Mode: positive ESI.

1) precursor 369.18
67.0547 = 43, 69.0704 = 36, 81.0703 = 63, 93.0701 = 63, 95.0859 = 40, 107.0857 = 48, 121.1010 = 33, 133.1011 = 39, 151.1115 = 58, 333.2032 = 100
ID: Low-mass fragments fit 107.0857 C8H11+, 95.0859 C7H11+, 93.0701 C7H9+, 81.0703 C6H9+, 69.0704 C5H9+, 67.0547 C5H7+. It comes off at 4.9 min.

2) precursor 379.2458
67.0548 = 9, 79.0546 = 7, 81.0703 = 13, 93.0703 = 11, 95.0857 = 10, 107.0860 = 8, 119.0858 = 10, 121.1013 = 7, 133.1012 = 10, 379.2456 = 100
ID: Low-mass fragments fit 119.0858 C9H11+, 107.0860 C8H11+, 95.0857 C7H11+, 93.0703 C7H9+, 81.0703 C6H9+, 79.0546 C6H7+, 67.0548 C5H7+. It comes off at 4.5 min.

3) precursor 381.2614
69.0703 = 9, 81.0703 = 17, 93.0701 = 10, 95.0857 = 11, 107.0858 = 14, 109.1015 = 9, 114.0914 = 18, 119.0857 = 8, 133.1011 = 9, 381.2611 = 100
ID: Low-mass fragments fit 119.0857 C9H11+, 109.1015 C8H13+, 107.0858 C8H11+, 95.0857 C7H11+, 93.0701 C7H9+, 81.0703 C6H9+, 69.0703 C5H9+. It comes off at 4.8 min.

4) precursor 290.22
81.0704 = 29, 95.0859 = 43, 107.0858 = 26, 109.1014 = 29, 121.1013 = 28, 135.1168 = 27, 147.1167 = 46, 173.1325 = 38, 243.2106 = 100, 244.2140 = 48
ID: Composition C19H29O2+; not identified further. What was isolated is the M+1 isotope of that ion. Confidence 0.90. It comes off at 4.7 min.

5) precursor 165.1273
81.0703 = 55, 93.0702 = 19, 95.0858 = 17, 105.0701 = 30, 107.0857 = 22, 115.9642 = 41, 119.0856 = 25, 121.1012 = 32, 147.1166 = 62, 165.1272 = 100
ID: Low-mass fragments fit 119.0856 C9H11+, 107.0857 C8H11+, 105.0701 C8H9+, 95.0858 C7H11+, 93.0702 C7H9+, 81.0703 C6H9+. It comes off at 4.6 min.

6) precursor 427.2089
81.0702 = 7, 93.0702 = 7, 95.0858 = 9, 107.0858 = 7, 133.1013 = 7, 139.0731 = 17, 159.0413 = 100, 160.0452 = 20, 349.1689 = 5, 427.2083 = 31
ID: Low-mass fragments fit 107.0858 C8H11+, 95.0858 C7H11+, 93.0702 C7H9+, 81.0702 C6H9+. It comes off at 4.7 min.

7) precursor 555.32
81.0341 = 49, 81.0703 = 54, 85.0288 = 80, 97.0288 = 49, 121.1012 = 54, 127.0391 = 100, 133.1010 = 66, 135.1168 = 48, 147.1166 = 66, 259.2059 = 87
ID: Low-mass fragments fit 97.0288 C5H5O2+, 85.0288 C4H5O2+, 81.0703 C6H9+, 81.0341 C5H5O+. It comes off at 4.8 min.

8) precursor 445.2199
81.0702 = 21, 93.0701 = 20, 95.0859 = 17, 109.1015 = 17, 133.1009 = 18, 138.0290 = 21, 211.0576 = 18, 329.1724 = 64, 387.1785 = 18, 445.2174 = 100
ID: Low-mass fragments fit 138.0290 C5H4N3O2+, 109.1015 C8H13+, 95.0859 C7H11+, 93.0701 C7H9+, 81.0702 C6H9+. It comes off at 4.6 min.

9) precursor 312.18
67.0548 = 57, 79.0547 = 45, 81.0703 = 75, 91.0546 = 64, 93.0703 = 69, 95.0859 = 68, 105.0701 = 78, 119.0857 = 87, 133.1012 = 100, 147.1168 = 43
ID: Low-mass fragments fit 119.0857 C9H11+, 105.0701 C8H9+, 95.0859 C7H11+, 93.0703 C7H9+, 91.0546 C7H7+, 81.0703 C6H9+, 79.0547 C6H7+, 67.0548 C5H7+. It comes off at 4.8 min.

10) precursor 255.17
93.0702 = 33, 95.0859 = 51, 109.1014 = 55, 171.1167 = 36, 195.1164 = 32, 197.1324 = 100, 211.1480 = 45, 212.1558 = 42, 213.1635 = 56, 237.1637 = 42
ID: Low-mass fragments fit 109.1014 C8H13+, 95.0859 C7H11+, 93.0702 C7H9+. It comes off at 4.6 min.

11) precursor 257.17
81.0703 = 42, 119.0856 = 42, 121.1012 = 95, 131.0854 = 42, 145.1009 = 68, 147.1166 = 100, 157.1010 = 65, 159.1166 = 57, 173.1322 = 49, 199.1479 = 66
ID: Low-mass fragments fit 81.0703 C6H9+. It comes off at 4.6 min.

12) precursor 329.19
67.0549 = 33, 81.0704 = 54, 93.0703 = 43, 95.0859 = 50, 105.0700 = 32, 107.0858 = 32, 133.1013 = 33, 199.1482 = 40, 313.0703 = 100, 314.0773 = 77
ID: Low-mass fragments fit 107.0858 C8H11+, 105.0700 C8H9+, 95.0859 C7H11+, 93.0703 C7H9+, 81.0704 C6H9+, 67.0549 C5H7+. It comes off at 4.8 min.

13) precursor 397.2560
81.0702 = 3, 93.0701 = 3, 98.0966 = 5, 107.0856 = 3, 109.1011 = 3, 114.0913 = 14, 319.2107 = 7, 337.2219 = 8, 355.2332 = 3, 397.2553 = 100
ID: Low-mass fragments fit 109.1011 C8H13+, 107.0856 C8H11+, 98.0966 C6H12N+, 93.0701 C7H9+, 81.0702 C6H9+. It comes off at 4.4 min.

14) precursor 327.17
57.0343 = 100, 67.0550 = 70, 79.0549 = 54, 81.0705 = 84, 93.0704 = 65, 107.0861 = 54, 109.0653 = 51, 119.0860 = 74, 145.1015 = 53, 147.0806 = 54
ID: Low-mass fragments fit 119.0860 C9H11+, 109.0653 C7H9O+, 107.0861 C8H11+, 93.0704 C7H9+, 81.0705 C6H9+, 79.0549 C6H7+, 67.0550 C5H7+, 57.0343 C3H5O+. It comes off at 4.3 min.

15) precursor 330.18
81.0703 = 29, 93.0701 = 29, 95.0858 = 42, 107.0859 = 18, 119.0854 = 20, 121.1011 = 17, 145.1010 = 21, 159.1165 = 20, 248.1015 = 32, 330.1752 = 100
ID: Low-mass fragments fit 119.0854 C9H11+, 107.0859 C8H11+, 95.0858 C7H11+, 93.0701 C7H9+, 81.0703 C6H9+. It comes off at 4.5 min.

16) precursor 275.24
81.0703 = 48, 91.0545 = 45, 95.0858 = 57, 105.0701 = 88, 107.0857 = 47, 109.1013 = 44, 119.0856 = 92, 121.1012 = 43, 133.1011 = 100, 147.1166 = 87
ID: Unassigned. It comes off at 4.6 min.

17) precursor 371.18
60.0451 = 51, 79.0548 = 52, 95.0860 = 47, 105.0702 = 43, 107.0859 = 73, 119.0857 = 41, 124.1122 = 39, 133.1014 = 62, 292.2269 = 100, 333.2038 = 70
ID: Low-mass fragments fit 124.1122 C8H14N+, 119.0857 C9H11+, 107.0859 C8H11+, 105.0702 C8H9+, 95.0860 C7H11+, 79.0548 C6H7+, 60.0451 C2H6NO+. It comes off at 4.8 min.

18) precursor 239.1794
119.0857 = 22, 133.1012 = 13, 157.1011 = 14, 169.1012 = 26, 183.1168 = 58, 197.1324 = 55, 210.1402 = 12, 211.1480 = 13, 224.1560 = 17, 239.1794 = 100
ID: Low-mass fragments fit 169.1012 C13H13+, 157.1011 C12H13+, 119.0857 C9H11+. It comes off at 4.4 min.

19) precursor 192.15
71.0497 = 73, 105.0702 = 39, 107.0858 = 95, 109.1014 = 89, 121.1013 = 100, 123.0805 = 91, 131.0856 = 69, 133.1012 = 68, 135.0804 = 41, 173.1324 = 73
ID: Low-mass fragments fit 109.1014 C8H13+, 107.0858 C8H11+, 105.0702 C8H9+. It comes off at 4.6 min.

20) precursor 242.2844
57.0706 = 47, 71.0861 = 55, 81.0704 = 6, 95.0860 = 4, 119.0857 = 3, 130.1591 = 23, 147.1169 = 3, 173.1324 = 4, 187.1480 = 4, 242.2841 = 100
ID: Low-mass fragments fit 130.1591 C8H20N+, 71.0861 C5H11+, 57.0706 C4H9+. It comes off at 4.5 min.

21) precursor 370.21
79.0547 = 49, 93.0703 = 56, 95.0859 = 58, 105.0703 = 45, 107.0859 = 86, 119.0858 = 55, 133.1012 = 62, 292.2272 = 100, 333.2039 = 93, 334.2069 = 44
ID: Low-mass fragments fit 119.0858 C9H11+, 107.0859 C8H11+, 105.0703 C8H9+, 95.0859 C7H11+, 93.0703 C7H9+, 79.0547 C6H7+. It comes off at 4.8 min.

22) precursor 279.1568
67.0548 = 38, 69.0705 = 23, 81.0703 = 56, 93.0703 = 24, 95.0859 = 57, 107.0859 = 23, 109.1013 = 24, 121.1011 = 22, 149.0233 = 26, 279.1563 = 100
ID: Low-mass fragments fit 109.1013 C8H13+, 107.0859 C8H11+, 95.0859 C7H11+, 93.0703 C7H9+, 81.0703 C6H9+, 69.0705 C5H9+, 67.0548 C5H7+. It comes off at 4.6 min.

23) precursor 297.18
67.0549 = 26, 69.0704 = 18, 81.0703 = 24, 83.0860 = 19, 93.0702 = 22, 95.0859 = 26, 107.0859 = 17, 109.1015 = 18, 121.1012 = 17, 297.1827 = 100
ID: Low-mass fragments fit 109.1015 C8H13+, 107.0859 C8H11+, 95.0859 C7H11+, 93.0702 C7H9+, 83.0860 C6H11+, 81.0703 C6H9+, 69.0704 C5H9+, 67.0549 C5H7+. It comes off at 4.6 min.

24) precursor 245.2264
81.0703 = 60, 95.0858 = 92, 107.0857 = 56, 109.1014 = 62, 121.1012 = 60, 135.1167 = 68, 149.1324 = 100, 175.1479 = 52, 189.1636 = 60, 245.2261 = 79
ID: Low-mass fragments fit 149.1324 C11H17+, 109.1014 C8H13+, 107.0857 C8H11+, 95.0858 C7H11+, 81.0703 C6H9+. It comes off at 4.4 min.

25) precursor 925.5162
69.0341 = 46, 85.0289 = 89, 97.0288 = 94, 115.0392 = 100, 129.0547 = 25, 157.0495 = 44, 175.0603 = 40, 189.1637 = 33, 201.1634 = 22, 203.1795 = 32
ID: Low-mass fragments fit 115.0392 C5H7O3+, 97.0288 C5H5O2+, 85.0289 C4H5O2+, 69.0341 C4H5O+. It comes off at 4.7 min.

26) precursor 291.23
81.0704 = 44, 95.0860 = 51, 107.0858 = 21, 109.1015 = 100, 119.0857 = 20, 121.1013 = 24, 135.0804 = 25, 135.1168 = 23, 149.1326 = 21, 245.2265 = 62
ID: Low-mass fragments fit 149.1326 C11H17+, 109.1015 C8H13+, 95.0860 C7H11+, 81.0704 C6H9+. It comes off at 4.4 min.

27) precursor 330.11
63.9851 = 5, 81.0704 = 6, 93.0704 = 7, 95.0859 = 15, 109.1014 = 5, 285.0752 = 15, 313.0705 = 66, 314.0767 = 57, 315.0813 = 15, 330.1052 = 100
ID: Low-mass fragments fit 109.1014 C8H13+, 95.0859 C7H11+, 93.0704 C7H9+, 81.0704 C6H9+. It comes off at 4.8 min.

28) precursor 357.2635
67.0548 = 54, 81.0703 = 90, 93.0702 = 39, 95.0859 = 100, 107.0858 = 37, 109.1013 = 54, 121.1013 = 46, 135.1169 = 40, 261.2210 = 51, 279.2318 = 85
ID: Low-mass fragments fit 109.1013 C8H13+, 107.0858 C8H11+, 95.0859 C7H11+, 93.0702 C7H9+, 81.0703 C6H9+, 67.0548 C5H7+. It comes off at 4.4 min.

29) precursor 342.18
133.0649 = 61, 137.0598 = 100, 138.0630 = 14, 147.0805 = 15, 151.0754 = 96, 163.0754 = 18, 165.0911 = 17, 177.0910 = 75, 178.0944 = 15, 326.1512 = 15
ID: Best ion formula, uncertain: C21H25O4+. What was isolated is the M+1 isotope of that ion. Confidence 0.89. It comes off at 4.7 min.

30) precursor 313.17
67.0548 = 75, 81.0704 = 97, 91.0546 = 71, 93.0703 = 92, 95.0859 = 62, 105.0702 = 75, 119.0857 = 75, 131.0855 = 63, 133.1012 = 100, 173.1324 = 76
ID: Low-mass fragments fit 173.1324 C13H17+, 119.0857 C9H11+, 105.0702 C8H9+, 95.0859 C7H11+, 93.0703 C7H9+, 91.0546 C7H7+, 81.0704 C6H9+, 67.0548 C5H7+. It comes off at 4.8 min.

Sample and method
Source: Euphorbiaceae
MS platform: Q-Exactive Plus
Preparation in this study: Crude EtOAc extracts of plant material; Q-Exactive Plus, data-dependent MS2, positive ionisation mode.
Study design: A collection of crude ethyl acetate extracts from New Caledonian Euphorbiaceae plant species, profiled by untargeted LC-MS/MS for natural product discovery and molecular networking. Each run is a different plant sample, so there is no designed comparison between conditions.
Extract: ethyl acetate
Method: Q-Exactive Plus, ddMS2, positive mode
Setting: New Caledonia
Material: plant crude extract
Data set: New Caledonian Euphorbiaceae part1
Tags: euphorbiaceae, new-caledonia
Accession: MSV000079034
